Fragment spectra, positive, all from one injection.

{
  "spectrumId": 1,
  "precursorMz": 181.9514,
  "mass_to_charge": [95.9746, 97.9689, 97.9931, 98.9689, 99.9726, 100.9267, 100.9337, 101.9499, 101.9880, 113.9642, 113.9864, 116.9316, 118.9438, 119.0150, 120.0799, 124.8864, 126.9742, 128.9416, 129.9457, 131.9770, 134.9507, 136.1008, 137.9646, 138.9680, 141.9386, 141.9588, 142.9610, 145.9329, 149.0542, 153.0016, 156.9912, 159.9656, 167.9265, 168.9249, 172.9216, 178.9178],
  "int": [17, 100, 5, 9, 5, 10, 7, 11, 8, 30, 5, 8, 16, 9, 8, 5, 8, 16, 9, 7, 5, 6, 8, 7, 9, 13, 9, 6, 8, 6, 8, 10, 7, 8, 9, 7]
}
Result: Likely inorganic or metal-containing ion. This scan alone may not settle the call. tR 16.4 min.

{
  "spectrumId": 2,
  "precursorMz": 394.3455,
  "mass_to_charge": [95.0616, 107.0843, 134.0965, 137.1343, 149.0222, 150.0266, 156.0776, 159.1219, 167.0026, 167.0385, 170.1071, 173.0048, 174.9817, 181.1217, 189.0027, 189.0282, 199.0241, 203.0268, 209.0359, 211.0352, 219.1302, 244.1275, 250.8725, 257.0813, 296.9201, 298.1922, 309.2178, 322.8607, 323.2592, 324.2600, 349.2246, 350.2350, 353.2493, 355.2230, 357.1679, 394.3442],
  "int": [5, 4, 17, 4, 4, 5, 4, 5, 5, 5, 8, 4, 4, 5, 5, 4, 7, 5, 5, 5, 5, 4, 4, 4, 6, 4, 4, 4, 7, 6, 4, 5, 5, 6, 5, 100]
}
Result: Ion formula probably C28H44N+. This scan alone may not settle the call. tR 18.9 min.

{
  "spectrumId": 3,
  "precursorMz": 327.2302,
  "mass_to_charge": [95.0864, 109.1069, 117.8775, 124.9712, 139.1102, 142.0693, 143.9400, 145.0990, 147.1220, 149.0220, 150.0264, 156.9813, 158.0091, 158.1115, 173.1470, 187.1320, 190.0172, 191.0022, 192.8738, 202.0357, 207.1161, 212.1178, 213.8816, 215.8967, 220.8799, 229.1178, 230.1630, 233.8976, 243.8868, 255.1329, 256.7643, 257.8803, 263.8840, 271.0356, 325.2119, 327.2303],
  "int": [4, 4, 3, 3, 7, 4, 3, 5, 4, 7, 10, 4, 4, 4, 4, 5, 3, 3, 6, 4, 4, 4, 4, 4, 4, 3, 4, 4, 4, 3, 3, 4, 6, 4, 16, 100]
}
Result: Ion formula probably C20H32NaO2+. This ion alone may not settle the call. tR 14.6 min.

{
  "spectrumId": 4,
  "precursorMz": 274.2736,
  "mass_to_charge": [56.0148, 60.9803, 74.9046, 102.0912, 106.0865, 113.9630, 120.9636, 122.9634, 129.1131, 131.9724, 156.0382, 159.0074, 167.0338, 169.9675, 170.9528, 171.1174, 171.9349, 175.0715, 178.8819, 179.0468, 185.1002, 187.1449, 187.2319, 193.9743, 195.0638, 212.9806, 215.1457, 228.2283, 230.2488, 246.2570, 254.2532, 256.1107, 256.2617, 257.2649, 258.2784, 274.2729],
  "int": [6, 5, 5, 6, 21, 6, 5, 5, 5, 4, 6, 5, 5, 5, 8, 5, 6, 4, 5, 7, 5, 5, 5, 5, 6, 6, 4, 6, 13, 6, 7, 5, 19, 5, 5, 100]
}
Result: Ion formula probably C16H36NO2+. tR 18.0 min.

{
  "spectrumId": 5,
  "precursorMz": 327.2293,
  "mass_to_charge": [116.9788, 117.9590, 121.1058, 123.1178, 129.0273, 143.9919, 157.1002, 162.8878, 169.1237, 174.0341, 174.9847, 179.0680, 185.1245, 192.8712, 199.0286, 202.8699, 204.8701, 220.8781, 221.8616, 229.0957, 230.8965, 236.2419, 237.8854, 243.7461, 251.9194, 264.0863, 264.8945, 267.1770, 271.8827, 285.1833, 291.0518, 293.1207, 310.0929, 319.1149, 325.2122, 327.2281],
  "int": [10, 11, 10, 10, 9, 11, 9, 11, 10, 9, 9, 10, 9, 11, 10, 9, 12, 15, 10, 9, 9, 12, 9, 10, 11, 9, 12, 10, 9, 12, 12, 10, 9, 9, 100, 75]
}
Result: Mass differences fit C3H6 to 285.1833. Fragments with one fitting formula: 123.1178 C9H15+. tR 18.5 min.

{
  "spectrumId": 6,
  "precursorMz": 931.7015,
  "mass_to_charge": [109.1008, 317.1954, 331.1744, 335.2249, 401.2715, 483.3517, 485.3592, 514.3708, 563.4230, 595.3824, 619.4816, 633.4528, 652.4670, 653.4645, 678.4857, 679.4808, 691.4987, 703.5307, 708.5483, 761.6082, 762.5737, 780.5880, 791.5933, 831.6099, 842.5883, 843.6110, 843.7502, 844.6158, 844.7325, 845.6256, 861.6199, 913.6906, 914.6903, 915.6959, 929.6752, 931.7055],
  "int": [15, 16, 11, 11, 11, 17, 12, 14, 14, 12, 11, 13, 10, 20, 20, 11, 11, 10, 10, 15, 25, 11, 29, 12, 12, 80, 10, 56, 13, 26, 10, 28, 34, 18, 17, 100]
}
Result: Ion formula probably C57H96NaO8+. tR 14.8 min.
Peak formulas, by exact mass: m/z 109.1008 C8H13+; m/z 335.2249 C20H31O4+; m/z 401.2715 C25H37O4+; m/z 483.3517 C31H47O4+; m/z 563.4230 C32H60NaO6+; m/z 831.6099 C51H84NaO7+; m/z 843.6110 C52H84NaO7+; m/z 861.6199 C52H86NaO8+; m/z 913.6906 C57H94NaO7+; m/z 931.7055 C57H96NaO8+ (precursor)

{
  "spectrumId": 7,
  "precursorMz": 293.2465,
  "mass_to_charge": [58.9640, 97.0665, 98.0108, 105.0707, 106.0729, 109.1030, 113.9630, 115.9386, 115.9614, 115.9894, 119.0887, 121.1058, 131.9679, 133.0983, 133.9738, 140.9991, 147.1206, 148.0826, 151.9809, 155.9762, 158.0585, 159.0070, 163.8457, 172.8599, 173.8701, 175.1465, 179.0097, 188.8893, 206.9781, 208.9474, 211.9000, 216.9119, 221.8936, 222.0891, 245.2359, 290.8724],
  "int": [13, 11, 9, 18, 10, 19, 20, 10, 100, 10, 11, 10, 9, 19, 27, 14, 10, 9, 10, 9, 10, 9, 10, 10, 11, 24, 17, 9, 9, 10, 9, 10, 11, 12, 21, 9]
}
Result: Fragments with one fitting formula: 109.1030 C8H13+, 97.0665 C6H9O+. tR 16.6 min.

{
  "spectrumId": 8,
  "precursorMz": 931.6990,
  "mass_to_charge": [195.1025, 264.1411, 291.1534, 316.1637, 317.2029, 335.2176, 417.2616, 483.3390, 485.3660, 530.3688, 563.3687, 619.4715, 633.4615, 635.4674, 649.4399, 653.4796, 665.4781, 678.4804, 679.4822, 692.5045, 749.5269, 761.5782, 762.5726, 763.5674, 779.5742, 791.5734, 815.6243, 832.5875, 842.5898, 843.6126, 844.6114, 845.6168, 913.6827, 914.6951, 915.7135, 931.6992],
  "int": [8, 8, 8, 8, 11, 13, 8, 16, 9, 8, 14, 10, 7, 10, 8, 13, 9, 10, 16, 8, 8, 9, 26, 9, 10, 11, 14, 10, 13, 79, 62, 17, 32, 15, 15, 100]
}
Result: Ion formula probably C57H96NaO8+. tR 18.8 min.
Peak formulas, by exact mass: m/z 195.1025 C11H15O3+; m/z 291.1534 C15H24NaO4+; m/z 335.2176 C18H32NaO4+; m/z 483.3390 C29H48NaO4+; m/z 843.6126 C52H84NaO7+; m/z 913.6827 C57H94NaO7+; m/z 931.6992 C57H96NaO8+ (precursor)

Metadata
Species: Homo sapiens
MS platform: maXis
Study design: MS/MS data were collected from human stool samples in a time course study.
Material: stool
Method: maXis instrument, MS/MS
Project: Human Stool Study from Human Stool
